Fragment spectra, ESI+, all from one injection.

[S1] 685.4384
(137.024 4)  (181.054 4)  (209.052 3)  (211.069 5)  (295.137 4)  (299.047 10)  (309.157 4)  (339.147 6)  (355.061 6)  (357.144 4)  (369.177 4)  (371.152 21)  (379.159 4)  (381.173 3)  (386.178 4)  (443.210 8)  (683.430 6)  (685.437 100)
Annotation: Composition C42H63NaO4P+; not identified further. Another ion of the same compound would help confirm this. Observed at 314 s.

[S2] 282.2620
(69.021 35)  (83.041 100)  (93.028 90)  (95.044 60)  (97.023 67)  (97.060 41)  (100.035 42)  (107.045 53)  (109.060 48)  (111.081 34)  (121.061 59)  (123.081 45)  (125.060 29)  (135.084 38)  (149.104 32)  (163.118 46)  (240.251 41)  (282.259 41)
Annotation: Precursor loses C2H2O to 240.251. Observed at 240 s.

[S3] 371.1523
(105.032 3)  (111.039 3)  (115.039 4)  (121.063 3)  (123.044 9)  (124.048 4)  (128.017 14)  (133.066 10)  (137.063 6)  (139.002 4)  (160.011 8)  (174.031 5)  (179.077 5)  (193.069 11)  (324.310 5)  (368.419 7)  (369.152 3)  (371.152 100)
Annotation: By mass alone: 123.044 C7H7O2+, 115.039 C5H7O3+. Observed at 309 s.

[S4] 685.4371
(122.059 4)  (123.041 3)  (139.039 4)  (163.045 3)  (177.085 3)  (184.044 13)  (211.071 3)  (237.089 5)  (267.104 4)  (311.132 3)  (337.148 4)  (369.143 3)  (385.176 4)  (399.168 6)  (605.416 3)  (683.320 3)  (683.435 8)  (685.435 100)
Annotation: Composition C42H63NaO4P+; not identified further. Another ion of the same compound would help confirm this. Observed at 303 s.

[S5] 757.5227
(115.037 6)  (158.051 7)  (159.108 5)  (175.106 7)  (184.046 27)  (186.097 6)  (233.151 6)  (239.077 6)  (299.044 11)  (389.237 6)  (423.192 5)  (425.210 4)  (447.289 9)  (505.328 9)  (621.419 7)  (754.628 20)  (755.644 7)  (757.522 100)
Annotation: No annotation. Observed at 280 s.

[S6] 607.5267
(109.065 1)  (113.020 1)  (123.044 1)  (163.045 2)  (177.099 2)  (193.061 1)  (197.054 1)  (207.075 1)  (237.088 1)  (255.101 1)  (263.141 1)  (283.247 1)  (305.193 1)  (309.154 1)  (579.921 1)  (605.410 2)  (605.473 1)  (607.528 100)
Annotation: By mass alone: 123.044 C7H7O2+, 109.065 C7H9O+. Observed at 261 s.

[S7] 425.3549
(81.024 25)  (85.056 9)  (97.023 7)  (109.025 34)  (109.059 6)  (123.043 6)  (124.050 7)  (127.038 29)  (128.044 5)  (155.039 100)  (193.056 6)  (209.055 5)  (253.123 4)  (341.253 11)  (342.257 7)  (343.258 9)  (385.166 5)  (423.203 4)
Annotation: By mass alone: 127.038 C6H7O3+, 124.050 C5H6N3O+. Observed at 311 s.

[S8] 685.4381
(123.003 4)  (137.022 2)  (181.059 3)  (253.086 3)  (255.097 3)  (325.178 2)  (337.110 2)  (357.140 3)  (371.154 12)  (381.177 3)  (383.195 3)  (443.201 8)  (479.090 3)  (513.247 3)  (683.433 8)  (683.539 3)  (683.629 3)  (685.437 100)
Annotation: Composition C42H63NaO4P+; not identified further. Another ion of the same compound would help confirm this. Observed at 316 s.

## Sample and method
Species: Pseudo-nitzschia multistriata
Instrument: impact HD
Run details: extract: methanol; C18 solid phase extraction; material: culture supernatant (exometabolome)
Project: Pseudo-nitzschia multistriata
